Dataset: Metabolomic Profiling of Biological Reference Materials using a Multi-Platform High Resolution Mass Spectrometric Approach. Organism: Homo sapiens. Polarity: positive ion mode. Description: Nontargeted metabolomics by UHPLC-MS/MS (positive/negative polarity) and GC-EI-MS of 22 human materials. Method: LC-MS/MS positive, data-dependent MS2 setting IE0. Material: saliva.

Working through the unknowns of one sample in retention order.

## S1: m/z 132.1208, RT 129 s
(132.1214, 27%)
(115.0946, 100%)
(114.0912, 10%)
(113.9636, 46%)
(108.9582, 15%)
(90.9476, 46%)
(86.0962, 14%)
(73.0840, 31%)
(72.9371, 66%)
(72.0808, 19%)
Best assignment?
Ion formula probably C6H15N2O+. What was isolated is the M+1 isotope of that ion.

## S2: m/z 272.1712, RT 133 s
(272.1713, 100%) [C11H22N5O3+ precursor]
(255.1447, 11%) [C11H19N4O3+]
(254.1605, 6%) [C11H20N5O2+]
(213.1231, 11%) [C10H17N2O3+]
(175.1188, 16%) [C6H15N4O2+]
(157.1083, 5%) [C6H13N4O+]
(116.0705, 6%) [C5H10NO2+]
(112.0868, 4%) [C5H10N3+]
(70.0651, 15%) [C4H8N+]
(60.0558, 5%)
Best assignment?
Tentatively Prolylarginine, N=C(N)NCCCC(NC(=O)C1CCCN1)C(=O)O or a related isomer (C11H21N5O3, [M+H]+). Class: Carboxylic acids and derivatives. Estimated probability 0.51.
Possible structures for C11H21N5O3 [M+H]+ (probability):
- Prolylarginine, N=C(N)NCCCC(NC(=O)C1CCCN1)C(=O)O (51%)
- none of these (49%)

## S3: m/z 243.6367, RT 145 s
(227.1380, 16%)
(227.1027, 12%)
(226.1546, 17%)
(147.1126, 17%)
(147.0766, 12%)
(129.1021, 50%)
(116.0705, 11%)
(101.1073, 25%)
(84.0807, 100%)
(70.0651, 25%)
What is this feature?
Formula: undetermined. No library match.
